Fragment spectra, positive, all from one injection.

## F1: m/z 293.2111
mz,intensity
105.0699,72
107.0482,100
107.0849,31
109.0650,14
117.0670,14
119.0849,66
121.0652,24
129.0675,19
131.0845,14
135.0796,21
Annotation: C18H29O3+; most likely C18H28O3 as [M+H]+. No structure assigned. Observed at 689 s.
Peak assignments: 105.0699 C8H9+; 107.0482 C7H7O+; 107.0849 C8H11+; 109.0650 C7H9O+; 119.0849 C9H11+; 121.0652 C8H9O+; 131.0845 C10H11+; 135.0796 C9H11O+

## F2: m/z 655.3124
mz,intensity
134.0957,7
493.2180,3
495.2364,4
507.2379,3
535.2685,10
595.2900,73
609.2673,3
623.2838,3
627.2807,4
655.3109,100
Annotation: C37H43N4O7+; most likely C37H42N4O7 as [M+H]+. No structure assigned. Likely class: Tetrapyrroles and derivatives. Observed at 690 s.
Peak assignments: 134.0957 C9H12N+; 493.2180 C29H33O7+; 595.2900 C35H39N4O5+ (C2H4O2 lost); 609.2673 C35H37N4O6+ (C2H6O lost); 623.2838 C36H39N4O6+ (CH4O lost); 627.2807 C35H39N4O7+ (C2H4 lost); 655.3109 C37H43N4O7+ precursor

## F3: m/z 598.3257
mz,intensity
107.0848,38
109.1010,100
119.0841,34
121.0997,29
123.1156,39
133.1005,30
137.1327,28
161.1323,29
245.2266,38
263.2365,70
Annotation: Small ions: 161.1323 C12H17+, 137.1327 C10H17+, 123.1156 C9H15+, 109.1010 C8H13+, 107.0848 C8H11+. Observed at 690 s.

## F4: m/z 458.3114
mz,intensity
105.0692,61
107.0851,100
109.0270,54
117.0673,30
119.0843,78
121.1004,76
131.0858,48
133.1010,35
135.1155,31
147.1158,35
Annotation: Best ion formula, uncertain: C24H44NO7+. Observed at 692 s.
Peak assignments: 105.0692 C8H9+; 107.0851 C8H11+; 119.0843 C9H11+; 131.0858 C10H11+; 135.1155 C10H15+; 147.1158 C11H15+

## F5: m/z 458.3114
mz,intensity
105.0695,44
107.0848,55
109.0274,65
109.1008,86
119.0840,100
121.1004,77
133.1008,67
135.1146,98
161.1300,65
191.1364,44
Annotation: Best ion formula, uncertain: C24H44NO7+. This scan alone may not settle the call. Observed at 693 s.

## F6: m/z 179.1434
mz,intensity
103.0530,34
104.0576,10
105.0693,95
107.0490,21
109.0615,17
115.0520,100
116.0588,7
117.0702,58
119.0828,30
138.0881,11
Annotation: Ion formula C12H19O+; adduct and structure open. This ion alone may not settle the call. Much of the strong signal is not assigned to this ion. Observed at 697 s.

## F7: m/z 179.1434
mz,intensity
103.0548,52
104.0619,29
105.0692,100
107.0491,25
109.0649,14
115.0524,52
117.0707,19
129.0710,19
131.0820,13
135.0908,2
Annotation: C12H19O+; most likely C12H18O as [M+H]+. No structure assigned. Observed at 698 s.
Peak assignments: 104.0619 C8H8+•; 105.0692 C8H9+ (C4H10O lost); 107.0491 C7H7O+ (C5H12 lost); 109.0649 C7H9O+ (C5H10 lost)

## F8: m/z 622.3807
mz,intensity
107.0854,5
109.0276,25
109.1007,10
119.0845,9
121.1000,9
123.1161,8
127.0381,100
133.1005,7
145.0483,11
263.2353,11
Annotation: Tentatively CCCCCC=CCC=CCCCCCCCC(=O)OCC1OC(OC2OC(CO)C(O)C(O)C2O)C(O)C(O)C1O or a related isomer (C30H52O12, [M+NH4]+). Observed at 701 s.
Peak assignments: 107.0854 C8H11+; 109.0276 C6H5O2+; 109.1007 C8H13+; 119.0845 C9H11+; 123.1161 C9H15+; 127.0381 C6H7O3+; 145.0483 C6H9O4+; 263.2353 C18H31O+

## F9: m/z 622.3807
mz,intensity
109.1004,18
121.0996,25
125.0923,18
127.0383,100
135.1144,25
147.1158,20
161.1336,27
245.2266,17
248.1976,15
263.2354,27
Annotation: C30H56NO12+; most likely C30H52O12 as [M+NH4]+. No structure assigned. Observed at 703 s.
Peak assignments: 109.1004 C8H13+; 127.0383 C6H7O3+; 147.1158 C11H15+; 245.2266 C18H29+; 263.2354 C18H31O+
Ranked candidates for C30H52O12 [M+NH4]+: CCCCCC=CCC=CCCCCCCCC(=O)OCC1(OC2OC(CO)C(O)C(O)C2O)OC(CO)C(O)C1O 0.10; CCCCCC=CCC=CCCCCCCCC(=O)OC1C(O)C(CO)OC(OC2C(CO)OC(O)C(O)C2O)C1O 0.06; CCCCCC=CCC=CCCCCCCCC(=O)OC1C(O)C(CO)OC(OC2OC(CO)C(O)C(O)C2O)C1O 0.05; CCCCCC=CCC=CCCCCCCCC(=O)OCC1OC(OC2C(CO)OC(O)C(O)C2O)C(O)C(O)C1O 0.05; CCCCCC=CCC=CCCCCCCCC(=O)OCC1OC(OC2OC(CO)C(O)C(O)C2O)C(O)C(O)C1O 0.05; not listed 0.69

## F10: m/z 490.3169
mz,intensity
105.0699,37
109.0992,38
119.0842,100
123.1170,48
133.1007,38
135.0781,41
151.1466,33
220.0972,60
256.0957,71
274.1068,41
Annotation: Best ion formula, uncertain: C28H44NO6+. Observed at 705 s.
Peak assignments: 105.0699 C8H9+; 119.0842 C9H11+; 123.1170 C9H15+; 220.0972 C12H14NO3+; 256.0957 C15H14NO3+; 274.1068 C15H16NO4+

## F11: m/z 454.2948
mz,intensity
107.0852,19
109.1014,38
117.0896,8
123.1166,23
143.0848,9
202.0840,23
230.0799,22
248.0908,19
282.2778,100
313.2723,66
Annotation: Ion formula C28H40NO4+; adduct and structure open. This ion alone may not settle the call. Observed at 706 s.

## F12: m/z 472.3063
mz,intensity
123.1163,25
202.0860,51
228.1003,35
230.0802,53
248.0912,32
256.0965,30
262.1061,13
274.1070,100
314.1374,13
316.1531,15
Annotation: Tentatively 4,6'-anhydrooxysporidinone, CCC(C)CC(C)C=C(C)C1OC(c2c3c(cn(C)c2=O)C2(O)CCC(=O)CC2O3)CCC1C or a related isomer (C28H41NO5, [M+H]+). Observed at 706 s.
Peak assignments: 123.1163 C9H15+; 202.0860 C12H12NO2+; 228.1003 C14H14NO2+; 230.0802 C13H12NO3+; 248.0912 C13H14NO4+; 256.0965 C15H14NO3+; 262.1061 C14H16NO4+; 274.1070 C15H16NO4+; 314.1374 C18H20NO4+; 316.1531 C18H22NO4+
Ranked candidates: 4,6'-anhydrooxysporidinone, CCC(C)CC(C)C=C(C)C1OC(c2c3c(cn(C)c2=O)C2(O)CCC(=O)CC2O3)CCC1C as [M+H]+ 0.23; Oxysporidinone, CCC(C)CC(C)C=C(C)C1OC(c2c(O)c(C3(O)CCC(=O)CC3O)cn(C)c2=O)CCC1C as [M+H-H2O]+ 0.15; not listed 0.62

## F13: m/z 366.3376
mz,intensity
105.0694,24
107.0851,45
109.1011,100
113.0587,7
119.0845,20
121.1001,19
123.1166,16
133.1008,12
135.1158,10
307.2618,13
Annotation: Best ion formula, uncertain: C23H44NO2+. Observed at 708 s.
Peak assignments: 105.0694 C8H9+; 107.0851 C8H11+; 109.1011 C8H13+; 113.0587 C6H9O2+; 119.0845 C9H11+; 123.1166 C9H15+; 135.1158 C10H15+; 307.2618 C20H35O2+ (C3H9N lost)

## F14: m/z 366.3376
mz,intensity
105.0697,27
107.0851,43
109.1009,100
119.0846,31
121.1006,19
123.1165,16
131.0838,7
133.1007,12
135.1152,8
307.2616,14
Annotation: Best ion formula, uncertain: C23H44NO2+. Observed at 710 s.
Peak assignments: 105.0697 C8H9+; 107.0851 C8H11+; 109.1009 C8H13+; 119.0846 C9H11+; 123.1165 C9H15+; 307.2616 C20H35O2+ (C3H9N lost)

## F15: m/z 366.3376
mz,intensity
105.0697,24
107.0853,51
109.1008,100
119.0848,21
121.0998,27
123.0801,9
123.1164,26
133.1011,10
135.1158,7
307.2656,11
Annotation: Best ion formula, uncertain: C23H44NO2+. Observed at 711 s.
Peak assignments: 105.0697 C8H9+; 107.0853 C8H11+; 109.1008 C8H13+; 119.0848 C9H11+; 123.0801 C8H11O+; 123.1164 C9H15+; 135.1158 C10H15+

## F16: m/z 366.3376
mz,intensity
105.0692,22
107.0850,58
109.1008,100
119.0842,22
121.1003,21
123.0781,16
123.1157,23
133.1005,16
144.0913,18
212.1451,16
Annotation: Best ion formula, uncertain: C23H44NO2+. Observed at 713 s.
Peak assignments: 105.0692 C8H9+; 107.0850 C8H11+; 109.1008 C8H13+; 119.0842 C9H11+; 123.1157 C9H15+

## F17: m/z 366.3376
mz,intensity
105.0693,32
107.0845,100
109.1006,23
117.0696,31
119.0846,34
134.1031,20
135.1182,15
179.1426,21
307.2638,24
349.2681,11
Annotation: Best ion formula, uncertain: C23H44NO2+. Observed at 714 s.
Peak assignments: 105.0693 C8H9+; 107.0845 C8H11+; 109.1006 C8H13+; 117.0696 C9H9+; 119.0846 C9H11+; 179.1426 C12H19O+; 307.2638 C20H35O2+ (C3H9N lost)

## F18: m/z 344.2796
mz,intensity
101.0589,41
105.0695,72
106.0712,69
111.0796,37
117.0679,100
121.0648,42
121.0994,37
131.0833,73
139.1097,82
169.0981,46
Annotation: Best ion formula, uncertain: C19H38NO4+. Much of the strong signal is not assigned to this ion. Observed at 719 s.

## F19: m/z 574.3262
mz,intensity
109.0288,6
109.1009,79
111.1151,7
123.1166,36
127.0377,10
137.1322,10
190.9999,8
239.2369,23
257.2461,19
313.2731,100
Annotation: A weak lead: SQMG 16:0, C25H48O11S, [M+NH4]+. Observed at 721 s.
Peak assignments: 109.0288 C6H5O2+; 109.1009 C8H13+; 123.1166 C9H15+; 127.0377 C6H7O3+; 137.1322 C10H17+; 190.9999 C6H7O5S+; 239.2369 C16H31O+; 257.2461 C16H33O2+; 313.2731 C19H37O3+

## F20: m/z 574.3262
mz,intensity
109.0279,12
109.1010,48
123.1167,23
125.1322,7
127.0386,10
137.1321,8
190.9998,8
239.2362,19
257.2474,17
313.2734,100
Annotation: A weak lead: SQMG 16:0, C25H48O11S, [M+NH4]+. Observed at 722 s.
Peak assignments: 109.0279 C6H5O2+; 109.1010 C8H13+; 123.1167 C9H15+; 125.1322 C9H17+; 127.0386 C6H7O3+; 137.1321 C10H17+; 190.9998 C6H7O5S+; 239.2362 C16H31O+; 257.2474 C16H33O2+; 313.2734 C19H37O3+

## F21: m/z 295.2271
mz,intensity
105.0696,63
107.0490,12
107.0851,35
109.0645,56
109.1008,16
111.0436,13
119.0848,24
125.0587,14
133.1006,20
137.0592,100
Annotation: C18H31O3+; most likely C18H30O3 as [M+H]+. No structure assigned. Observed at 723 s.
Peak assignments: 105.0696 C8H9+; 107.0490 C7H7O+; 107.0851 C8H11+; 109.0645 C7H9O+; 109.1008 C8H13+; 111.0436 C6H7O2+; 119.0848 C9H11+; 125.0587 C7H9O2+; 137.0592 C8H9O2+

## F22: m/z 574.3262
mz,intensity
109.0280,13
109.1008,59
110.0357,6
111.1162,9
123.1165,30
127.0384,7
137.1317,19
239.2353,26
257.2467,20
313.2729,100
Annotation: A weak lead: SQMG 16:0, C25H48O11S, [M+NH4]+. Observed at 723 s.
Peak assignments: 109.0280 C6H5O2+; 109.1008 C8H13+; 111.1162 C8H15+; 123.1165 C9H15+; 127.0384 C6H7O3+; 137.1317 C10H17+; 239.2353 C16H31O+; 257.2467 C16H33O2+; 313.2729 C19H37O3+

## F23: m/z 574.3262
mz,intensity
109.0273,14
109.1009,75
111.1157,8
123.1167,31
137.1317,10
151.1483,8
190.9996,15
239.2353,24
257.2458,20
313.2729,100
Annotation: A weak lead: SQMG 16:0, C25H48O11S, [M+NH4]+. Observed at 724 s.
Peak assignments: 109.0273 C6H5O2+; 109.1009 C8H13+; 111.1157 C8H15+; 123.1167 C9H15+; 137.1317 C10H17+; 151.1483 C11H19+; 190.9996 C6H7O5S+; 239.2353 C16H31O+; 257.2458 C16H33O2+; 313.2729 C19H37O3+

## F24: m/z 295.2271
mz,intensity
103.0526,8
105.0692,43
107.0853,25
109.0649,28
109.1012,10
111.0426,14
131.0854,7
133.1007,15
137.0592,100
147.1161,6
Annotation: C18H31O3+; most likely C18H30O3 as [M+H]+. No structure assigned. Observed at 725 s.
Peak assignments: 105.0692 C8H9+; 107.0853 C8H11+; 109.0649 C7H9O+; 109.1012 C8H13+; 131.0854 C10H11+; 137.0592 C8H9O2+; 147.1161 C11H15+

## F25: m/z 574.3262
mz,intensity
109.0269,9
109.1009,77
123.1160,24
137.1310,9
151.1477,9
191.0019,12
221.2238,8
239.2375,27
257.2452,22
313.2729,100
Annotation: A weak lead: SQMG 16:0, C25H48O11S, [M+NH4]+. Observed at 728 s.
Peak assignments: 109.1009 C8H13+; 123.1160 C9H15+; 137.1310 C10H17+; 151.1477 C11H19+; 191.0019 C2H7O10+; 239.2375 C16H31O+; 257.2452 C16H33O2+; 313.2729 C19H37O3+

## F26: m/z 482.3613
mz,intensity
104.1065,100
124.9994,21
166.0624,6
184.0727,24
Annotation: Likely the lipid LPC O-16:0 (C24H52NO6P, [M+H]+). Observed at 732 s.
Peak assignments: 104.1065 C5H14NO+; 124.9994 C2H6O4P+; 166.0624 C5H13NO3P+; 184.0727 C5H15NO4P+

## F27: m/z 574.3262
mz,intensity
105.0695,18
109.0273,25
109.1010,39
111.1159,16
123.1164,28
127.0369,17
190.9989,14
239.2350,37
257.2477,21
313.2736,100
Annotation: A weak lead: SQMG 16:0, C25H48O11S, [M+NH4]+. Observed at 733 s.
Peak assignments: 105.0695 C8H9+; 109.0273 C6H5O2+; 109.1010 C8H13+; 111.1159 C8H15+; 123.1164 C9H15+; 239.2350 C16H31O+; 257.2477 C16H33O2+; 313.2736 C19H37O3+

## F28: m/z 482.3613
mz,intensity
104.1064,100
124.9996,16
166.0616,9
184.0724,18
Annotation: Likely the lipid LPC O-16:0 (C24H52NO6P, [M+H]+). Observed at 734 s.
Peak assignments: 104.1064 C5H14NO+; 124.9996 C2H6O4P+; 166.0616 C5H13NO3P+; 184.0724 C5H15NO4P+

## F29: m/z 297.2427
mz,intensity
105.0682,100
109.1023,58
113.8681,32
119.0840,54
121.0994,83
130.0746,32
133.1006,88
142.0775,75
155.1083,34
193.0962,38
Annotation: Best ion formula, uncertain: C18H33O3+. Much of the strong signal is not assigned to this ion. Observed at 735 s.

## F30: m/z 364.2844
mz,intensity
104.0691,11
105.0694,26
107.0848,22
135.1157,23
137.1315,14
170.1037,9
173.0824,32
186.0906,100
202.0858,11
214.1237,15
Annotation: Best ion formula, uncertain: C22H38NO3+. Observed at 736 s.
Peak assignments: 105.0694 C8H9+; 107.0848 C8H11+; 135.1157 C10H15+; 137.1315 C10H17+; 173.0824 C11H11NO+•; 186.0906 C12H12NO+

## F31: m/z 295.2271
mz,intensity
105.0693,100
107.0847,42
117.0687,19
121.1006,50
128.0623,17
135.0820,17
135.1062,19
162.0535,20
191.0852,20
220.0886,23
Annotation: C18H31O3+; most likely C18H30O3 as [M+H]+. No structure assigned. Observed at 737 s.
Peak assignments: 105.0693 C8H9+; 107.0847 C8H11+; 117.0687 C9H9+; 128.0623 C10H8+•

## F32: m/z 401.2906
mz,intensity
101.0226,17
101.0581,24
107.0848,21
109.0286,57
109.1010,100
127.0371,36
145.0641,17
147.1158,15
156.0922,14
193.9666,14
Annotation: Ion formula C22H41O6+; adduct and structure open. This scan alone may not settle the call. Observed at 739 s.
Peak assignments: 101.0226 C4H5O3+; 107.0848 C8H11+; 109.0286 C6H5O2+; 109.1010 C8H13+; 145.0641 C10H9O+; 147.1158 C11H15+; 156.0922 C12H12+•

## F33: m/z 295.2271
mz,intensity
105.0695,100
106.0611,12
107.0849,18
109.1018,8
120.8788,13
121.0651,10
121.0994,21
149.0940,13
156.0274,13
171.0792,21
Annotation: C18H31O3+; most likely C18H30O3 as [M+H]+. No structure assigned. Observed at 742 s.
Peak assignments: 105.0695 C8H9+; 107.0849 C8H11+; 109.1018 C8H13+; 121.0651 C8H9O+

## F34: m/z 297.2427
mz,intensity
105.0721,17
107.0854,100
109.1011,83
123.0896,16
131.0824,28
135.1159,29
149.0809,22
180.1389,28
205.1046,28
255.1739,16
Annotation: C18H33O3+; most likely C18H32O3 as [M+H]+. No structure assigned. Observed at 743 s.
Peak assignments: 107.0854 C8H11+; 109.1011 C8H13+; 135.1159 C10H15+
Ranked candidates for C18H32O3 [M+H]+: CCOC(=O)C=C(C)C=CCC(C)CCC(OC)C(C)C 0.17; methyl 11-methoxy-3,7,10,11-tetramethyldodeca-2,4-dienoate, COC(=O)C=C(C)C=CCC(C)CCC(C)C(C)(C)OC 0.04; CCOC(=O)C=C(C)C=CCC(C)CCCC(C)(C)OC 0.04; not listed 0.75

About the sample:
Organism: Oldenlandia diffusa
Instrument: 6545 Q-TOF LC/MS
Preparation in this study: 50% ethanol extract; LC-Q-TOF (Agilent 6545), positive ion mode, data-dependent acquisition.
Material: herbal medicine (traditional Chinese medicine) extract
Extract: 50% ethanol
Data set: TCM BHSSC 50% EtOH extract Positive ion data
MassIVE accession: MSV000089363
